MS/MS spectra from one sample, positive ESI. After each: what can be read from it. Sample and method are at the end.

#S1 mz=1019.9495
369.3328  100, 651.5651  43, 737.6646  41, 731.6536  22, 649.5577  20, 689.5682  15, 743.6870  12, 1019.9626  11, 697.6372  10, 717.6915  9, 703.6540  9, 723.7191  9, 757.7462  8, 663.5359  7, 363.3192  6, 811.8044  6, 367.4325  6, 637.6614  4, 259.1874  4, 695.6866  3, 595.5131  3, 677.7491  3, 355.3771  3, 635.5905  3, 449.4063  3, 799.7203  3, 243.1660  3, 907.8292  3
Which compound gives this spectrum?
Best ion formula, uncertain: C72H123O2+. This scan alone may not settle the call. Some main peaks are unassigned, so the spectrum may be mixed. tR 1737 s.

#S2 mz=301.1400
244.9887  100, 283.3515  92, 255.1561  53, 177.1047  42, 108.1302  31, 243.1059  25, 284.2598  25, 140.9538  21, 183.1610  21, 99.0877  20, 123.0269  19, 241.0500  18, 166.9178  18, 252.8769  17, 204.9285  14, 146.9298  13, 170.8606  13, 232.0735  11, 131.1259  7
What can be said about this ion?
Best ion formula, uncertain: C16H22NaO4+. This scan alone may not settle the call. Some main peaks are unassigned, so the spectrum may be mixed. tR 1757 s.

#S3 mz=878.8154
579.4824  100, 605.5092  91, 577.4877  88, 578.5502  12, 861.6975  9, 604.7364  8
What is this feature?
Best ion formula, uncertain: C55H108NO6+. Some main peaks are unassigned, so the spectrum may be mixed. tR 1726 s.

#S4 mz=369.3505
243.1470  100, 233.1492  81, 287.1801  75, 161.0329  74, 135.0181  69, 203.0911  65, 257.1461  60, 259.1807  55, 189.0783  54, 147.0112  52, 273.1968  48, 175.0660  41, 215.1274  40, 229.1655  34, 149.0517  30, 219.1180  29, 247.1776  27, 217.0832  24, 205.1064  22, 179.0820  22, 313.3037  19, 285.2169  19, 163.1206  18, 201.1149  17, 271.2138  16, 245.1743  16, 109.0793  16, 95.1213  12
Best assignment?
Composition C27H45+; not identified further. This scan alone may not settle the call. Some main peaks are unassigned, so the spectrum may be mixed. tR 1763 s.

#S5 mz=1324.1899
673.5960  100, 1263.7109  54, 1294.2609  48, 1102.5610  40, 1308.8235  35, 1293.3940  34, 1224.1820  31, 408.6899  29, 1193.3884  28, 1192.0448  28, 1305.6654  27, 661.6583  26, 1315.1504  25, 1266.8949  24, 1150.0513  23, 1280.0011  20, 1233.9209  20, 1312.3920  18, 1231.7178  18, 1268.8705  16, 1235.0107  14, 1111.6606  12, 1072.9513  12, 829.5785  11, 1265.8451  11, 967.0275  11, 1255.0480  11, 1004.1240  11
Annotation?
Composition C90H156NaO4+; not identified further. Another ion of the same compound would help confirm this. tR 1737 s.

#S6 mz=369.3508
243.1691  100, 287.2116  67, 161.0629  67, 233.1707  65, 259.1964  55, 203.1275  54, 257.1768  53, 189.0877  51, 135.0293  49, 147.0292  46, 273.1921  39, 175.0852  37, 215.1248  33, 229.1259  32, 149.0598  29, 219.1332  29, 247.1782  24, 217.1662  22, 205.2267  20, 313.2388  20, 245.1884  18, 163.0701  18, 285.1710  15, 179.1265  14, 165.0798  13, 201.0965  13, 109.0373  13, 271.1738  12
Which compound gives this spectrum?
Composition C27H45+; not identified further. This scan alone may not settle the call. Some main peaks are unassigned, so the spectrum may be mixed. tR 1731 s.

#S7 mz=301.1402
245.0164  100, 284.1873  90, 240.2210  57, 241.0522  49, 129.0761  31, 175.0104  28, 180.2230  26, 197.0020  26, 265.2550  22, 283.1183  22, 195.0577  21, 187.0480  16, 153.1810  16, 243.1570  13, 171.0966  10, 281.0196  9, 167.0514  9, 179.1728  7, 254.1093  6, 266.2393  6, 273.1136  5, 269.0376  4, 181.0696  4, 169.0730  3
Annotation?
Best ion formula, uncertain: C16H22NaO4+. This scan alone may not settle the call. Some main peaks are unassigned, so the spectrum may be mixed. tR 1781 s.

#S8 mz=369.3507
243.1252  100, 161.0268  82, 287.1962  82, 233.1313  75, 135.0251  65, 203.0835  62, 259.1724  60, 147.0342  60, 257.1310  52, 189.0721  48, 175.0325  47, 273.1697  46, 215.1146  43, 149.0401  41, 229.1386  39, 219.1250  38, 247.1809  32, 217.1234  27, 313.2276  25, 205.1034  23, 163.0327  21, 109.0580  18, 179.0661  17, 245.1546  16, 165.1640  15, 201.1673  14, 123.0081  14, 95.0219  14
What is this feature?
Composition C27H45+; not identified further. This scan alone may not settle the call. Some main peaks are unassigned, so the spectrum may be mixed. tR 1751 s.

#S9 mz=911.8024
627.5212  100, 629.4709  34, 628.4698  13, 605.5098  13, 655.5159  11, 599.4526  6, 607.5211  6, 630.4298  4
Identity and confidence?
Composition C57H108NaO6+; not identified further. This scan alone may not settle the call. Some main peaks are unassigned, so the spectrum may be mixed. tR 1746 s.

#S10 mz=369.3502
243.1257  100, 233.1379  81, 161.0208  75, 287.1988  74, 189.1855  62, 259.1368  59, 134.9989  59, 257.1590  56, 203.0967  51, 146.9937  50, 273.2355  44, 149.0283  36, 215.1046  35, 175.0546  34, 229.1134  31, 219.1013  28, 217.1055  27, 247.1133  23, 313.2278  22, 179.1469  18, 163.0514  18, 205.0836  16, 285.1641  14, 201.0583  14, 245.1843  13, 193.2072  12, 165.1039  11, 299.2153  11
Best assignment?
Composition C27H45+; not identified further. This scan alone may not settle the call. Some main peaks are unassigned, so the spectrum may be mixed. tR 1741 s.

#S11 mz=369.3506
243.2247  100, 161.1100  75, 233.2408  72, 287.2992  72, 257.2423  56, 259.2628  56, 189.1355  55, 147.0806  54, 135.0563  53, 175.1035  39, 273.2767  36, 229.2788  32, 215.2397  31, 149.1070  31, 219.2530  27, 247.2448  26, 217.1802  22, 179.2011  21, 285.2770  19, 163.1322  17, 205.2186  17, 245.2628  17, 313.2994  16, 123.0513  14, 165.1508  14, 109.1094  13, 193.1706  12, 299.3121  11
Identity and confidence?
Best ion formula, uncertain: C27H45+. This scan alone may not settle the call. Some main peaks are unassigned, so the spectrum may be mixed. tR 1773 s.

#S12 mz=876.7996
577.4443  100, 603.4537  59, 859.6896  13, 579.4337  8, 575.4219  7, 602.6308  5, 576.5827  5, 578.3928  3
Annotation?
Composition C55H106NO6+; not identified further. This scan alone may not settle the call. Some main peaks are unassigned, so the spectrum may be mixed. tR 1739 s.

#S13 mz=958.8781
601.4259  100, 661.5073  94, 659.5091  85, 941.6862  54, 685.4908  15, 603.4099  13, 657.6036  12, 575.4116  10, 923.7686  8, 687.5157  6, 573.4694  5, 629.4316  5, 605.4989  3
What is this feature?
Best ion formula, uncertain: C61H116NO6+. This scan alone may not settle the call. Some main peaks are unassigned, so the spectrum may be mixed. tR 1755 s.

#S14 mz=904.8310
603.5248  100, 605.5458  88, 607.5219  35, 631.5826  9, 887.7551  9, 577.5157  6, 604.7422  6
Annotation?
Composition C57H110NO6+; not identified further. This scan alone may not settle the call. tR 1726 s.

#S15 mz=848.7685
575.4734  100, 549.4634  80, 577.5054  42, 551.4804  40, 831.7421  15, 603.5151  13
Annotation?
Composition C53H102NO6+; not identified further. This scan alone may not settle the call. Some main peaks are unassigned, so the spectrum may be mixed. tR 1768 s.

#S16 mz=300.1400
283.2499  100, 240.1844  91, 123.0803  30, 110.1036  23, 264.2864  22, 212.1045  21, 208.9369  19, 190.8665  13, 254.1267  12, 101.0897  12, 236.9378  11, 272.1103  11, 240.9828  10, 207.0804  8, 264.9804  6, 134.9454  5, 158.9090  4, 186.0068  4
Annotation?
Neutral losses: C2H4 to 272.1103. Small ions: 123.0803 C8H11O+. Formula: undetermined. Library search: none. tR 1770 s.

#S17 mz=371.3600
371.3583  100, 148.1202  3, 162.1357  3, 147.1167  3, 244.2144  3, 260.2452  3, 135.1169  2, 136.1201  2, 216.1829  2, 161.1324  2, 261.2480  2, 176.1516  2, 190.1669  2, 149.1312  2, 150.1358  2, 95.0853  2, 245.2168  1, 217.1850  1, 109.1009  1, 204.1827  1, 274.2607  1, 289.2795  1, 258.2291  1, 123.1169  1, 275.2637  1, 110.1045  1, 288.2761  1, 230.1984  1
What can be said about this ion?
Small ions: 161.1324 C12H17+, 147.1167 C11H15+, 135.1169 C10H15+, 123.1169 C9H15+, 109.1009 C8H13+, 95.0853 C7H11+. Formula: undetermined. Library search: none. tR 1744 s.

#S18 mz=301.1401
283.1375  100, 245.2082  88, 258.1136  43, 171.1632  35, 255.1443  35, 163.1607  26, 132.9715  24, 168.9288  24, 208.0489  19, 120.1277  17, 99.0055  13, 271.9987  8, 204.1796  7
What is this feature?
Best ion formula, uncertain: C16H22NaO4+. This scan alone may not settle the call. tR 1770 s.

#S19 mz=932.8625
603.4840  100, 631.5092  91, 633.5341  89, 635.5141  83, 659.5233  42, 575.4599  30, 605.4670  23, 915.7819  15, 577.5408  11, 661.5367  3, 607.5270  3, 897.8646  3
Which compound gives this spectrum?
Best ion formula, uncertain: C59H114NO6+. Some main peaks are unassigned, so the spectrum may be mixed. tR 1754 s.

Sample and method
Source: Homo sapiens
Mass spectrometer: LTQ Velos ETD
Preparation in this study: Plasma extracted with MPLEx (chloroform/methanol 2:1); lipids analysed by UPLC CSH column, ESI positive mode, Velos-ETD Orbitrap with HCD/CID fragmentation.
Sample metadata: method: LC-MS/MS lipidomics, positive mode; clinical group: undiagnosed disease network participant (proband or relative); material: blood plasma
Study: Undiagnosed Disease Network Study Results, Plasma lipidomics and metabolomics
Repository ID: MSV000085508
